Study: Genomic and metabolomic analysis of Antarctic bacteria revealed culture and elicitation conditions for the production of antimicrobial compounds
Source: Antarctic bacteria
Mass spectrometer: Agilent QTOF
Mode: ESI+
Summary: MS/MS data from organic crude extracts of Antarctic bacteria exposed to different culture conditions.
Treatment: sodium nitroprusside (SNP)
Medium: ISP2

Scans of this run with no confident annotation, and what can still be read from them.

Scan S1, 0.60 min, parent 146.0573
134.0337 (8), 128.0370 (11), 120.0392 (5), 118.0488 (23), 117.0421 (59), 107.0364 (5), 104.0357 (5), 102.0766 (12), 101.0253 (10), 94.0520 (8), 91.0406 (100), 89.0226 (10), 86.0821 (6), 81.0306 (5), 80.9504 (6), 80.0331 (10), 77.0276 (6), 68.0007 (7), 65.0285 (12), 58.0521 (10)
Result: Ion formula probably C7H9NNaO+. This ion alone may not settle the call.

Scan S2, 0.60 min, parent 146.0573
131.0461 (9), 127.1449 (5), 122.0694 (5), 121.0604 (6), 118.0497 (8), 117.0426 (11), 113.9991 (7), 108.0572 (5), 106.0472 (6), 105.0295 (6, C5H6NaO+), 104.0348 (11), 102.0315 (6, C5H5NNa+), 94.0160 (17), 92.0440 (7), 91.0427 (34), 90.0337 (17, C6H4N+), 89.0234 (21), 80.0381 (4), 79.0278 (5), 78.0352 (5, C5H4N+), 78.0217 (8), 77.0262 (16), 76.0047 (15), 75.0134 (8), 67.0081 (4), 66.0330 (8), 66.0213 (18), 65.0273 (100), 63.0105 (21)
Result: Ion formula probably C7H9NNaO+. This ion alone may not settle the call.

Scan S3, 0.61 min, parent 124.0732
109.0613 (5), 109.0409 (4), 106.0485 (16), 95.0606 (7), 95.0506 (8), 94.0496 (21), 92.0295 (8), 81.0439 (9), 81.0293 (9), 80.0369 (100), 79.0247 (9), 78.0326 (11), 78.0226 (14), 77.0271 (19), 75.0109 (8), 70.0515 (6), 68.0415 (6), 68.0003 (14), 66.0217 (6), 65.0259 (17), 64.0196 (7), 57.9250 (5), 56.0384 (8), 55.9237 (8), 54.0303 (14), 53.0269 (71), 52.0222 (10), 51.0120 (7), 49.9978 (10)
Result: Losses from the precursor: C2H6O to 78.0326. Low-mass fragments fit 95.0606 C5H7N2+.

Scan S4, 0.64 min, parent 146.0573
133.0571 (4), 131.0583 (7), 130.0470 (11), 128.0314 (15), 117.0434 (34), 104.0346 (8), 102.0286 (8), 101.0210 (6), 94.0517 (7), 94.0144 (29), 93.0421 (9), 92.0390 (14), 91.0415 (83), 90.0328 (42, C6H4N+), 89.0252 (27), 81.0292 (7, C3H6NaO+), 80.0351 (18), 79.0300 (9), 78.0258 (10), 77.0254 (44), 76.0056 (20), 75.0117 (8), 74.9956 (5), 65.0270 (100), 64.0066 (5), 63.0088 (14), 58.0527 (7), 57.0126 (4), 53.0254 (6), 52.0180 (4, C3H2N+), 51.0115 (37)
Result: Ion formula probably C7H9NNaO+. This ion alone may not settle the call.

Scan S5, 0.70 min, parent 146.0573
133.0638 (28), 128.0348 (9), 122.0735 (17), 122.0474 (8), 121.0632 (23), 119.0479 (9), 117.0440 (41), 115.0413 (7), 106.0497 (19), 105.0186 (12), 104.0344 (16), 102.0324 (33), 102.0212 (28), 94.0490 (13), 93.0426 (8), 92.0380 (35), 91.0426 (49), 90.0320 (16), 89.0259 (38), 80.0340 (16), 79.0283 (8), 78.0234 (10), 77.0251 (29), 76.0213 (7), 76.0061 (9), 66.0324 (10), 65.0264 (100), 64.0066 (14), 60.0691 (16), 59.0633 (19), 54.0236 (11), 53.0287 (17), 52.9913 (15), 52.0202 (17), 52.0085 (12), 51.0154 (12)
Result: Composition C7H9NNaO+; not identified further. A better scan would help confirm this. Much of the strong signal is not assigned to this ion.

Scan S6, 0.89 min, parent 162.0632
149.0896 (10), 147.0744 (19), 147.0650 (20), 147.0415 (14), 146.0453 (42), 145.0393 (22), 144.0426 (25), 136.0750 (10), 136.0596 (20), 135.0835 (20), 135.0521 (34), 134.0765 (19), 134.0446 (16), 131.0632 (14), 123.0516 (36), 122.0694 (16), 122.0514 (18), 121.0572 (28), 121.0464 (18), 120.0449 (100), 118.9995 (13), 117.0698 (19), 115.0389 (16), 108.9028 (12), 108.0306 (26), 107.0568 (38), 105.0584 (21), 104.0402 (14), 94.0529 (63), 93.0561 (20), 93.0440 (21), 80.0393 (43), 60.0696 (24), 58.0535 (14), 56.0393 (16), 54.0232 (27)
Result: Losses from the precursor: HCN to 135.0521, 3 H2O to 108.0306.

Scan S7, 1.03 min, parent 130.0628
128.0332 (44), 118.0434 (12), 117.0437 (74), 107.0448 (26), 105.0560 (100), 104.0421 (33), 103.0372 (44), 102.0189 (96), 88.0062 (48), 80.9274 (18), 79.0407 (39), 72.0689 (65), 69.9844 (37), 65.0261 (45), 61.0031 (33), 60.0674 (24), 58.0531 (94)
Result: No confident match or formula.

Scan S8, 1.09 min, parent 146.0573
129.0527 (4), 128.0442 (7), 118.0629 (8, C6H9NNa+), 117.0532 (14), 104.0442 (6), 103.0342 (8), 101.0368 (4), 92.0559 (9), 91.0493 (31), 90.0398 (15), 80.0415 (5), 79.0497 (6), 77.0343 (100), 76.0237 (14), 75.0181 (13), 65.0337 (62), 53.0336 (6), 51.0192 (40)
Result: C7H9NNaO+; most likely C7H9NO as [M+Na]+. No structure assigned. A better scan would help confirm this.
Chance of each structure for C7H9NO [M+Na]+: 7% 2-Acetyl-1-methylpyrrole, CC(=O)c1cccn1C; 4% o-Anisidine, COc1ccccc1N; 3% 4-Ethyl-1H-pyrrole-2-carbaldehyde, CCc1c[nH]c(C=O)c1; 86% not listed
